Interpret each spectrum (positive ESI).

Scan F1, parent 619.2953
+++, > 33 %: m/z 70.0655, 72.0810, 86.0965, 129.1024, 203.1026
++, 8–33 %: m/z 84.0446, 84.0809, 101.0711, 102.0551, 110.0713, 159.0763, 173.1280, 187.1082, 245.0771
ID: C25H43N6O12+; most likely C25H42N6O12 as [M+H]+. No structure assigned. A better scan would help confirm this. Estimated probability 0.83. Retention time: 0.6 min.
Peak formulas, by exact mass: 70.0655 C4H8N+; 72.0810 C4H10N+; 84.0446 C4H6NO+; 84.0809 C5H10N+; 86.0965 C5H12N+; 101.0711 C4H9N2O+; 102.0551 C4H8NO2+; 110.0713 C5H8N3+; 159.0763 C6H11N2O3+; 173.1280 C8H17N2O2+; 187.1082 C8H15N2O3+; 203.1026 C8H15N2O4+; 245.0771 C9H13N2O6+

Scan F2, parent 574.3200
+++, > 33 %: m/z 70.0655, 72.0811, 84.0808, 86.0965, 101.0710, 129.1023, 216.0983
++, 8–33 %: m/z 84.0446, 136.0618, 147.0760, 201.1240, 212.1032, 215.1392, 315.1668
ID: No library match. No formula scored well. Small ions: 147.0760 C5H11N2O3+, 136.0618 C5H6N5+, 101.0710 C4H9N2O+, 86.0965 C5H12N+, 84.0808 C5H10N+, 84.0446 C4H6NO+, 72.0811 C4H10N+, 70.0655 C4H8N+. Possible markers: 136.0618 (protonated adenine), 86.0965 (leucine or isoleucine immonium), 84.0808 (lysine or pipecolate immonium). Retention time: 0.6 min.

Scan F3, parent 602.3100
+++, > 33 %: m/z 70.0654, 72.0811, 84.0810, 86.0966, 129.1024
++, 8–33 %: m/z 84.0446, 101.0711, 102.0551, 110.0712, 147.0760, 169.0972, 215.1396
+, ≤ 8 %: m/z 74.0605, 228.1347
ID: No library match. No formula scored well. Small ions: 169.0972 C8H13N2O2+, 147.0760 C5H11N2O3+, 110.0712 C5H8N3+, 102.0551 C4H8NO2+, 101.0711 C4H9N2O+, 86.0966 C5H12N+, 84.0810 C5H10N+, 84.0446 C4H6NO+, 74.0605 C3H8NO+, 72.0811 C4H10N+, 70.0654 C4H8N+. Possible markers: 110.0712 (histidine immonium), 86.0966 (leucine or isoleucine immonium), 84.0810 (lysine or pipecolate immonium). Retention time: 0.6 min.

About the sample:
Organism: Mus musculus
MS platform: Q Exactive
This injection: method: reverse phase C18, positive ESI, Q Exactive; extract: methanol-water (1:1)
Project: ABX 3D Mouse Plates 1-16
Keywords: 3DMouse
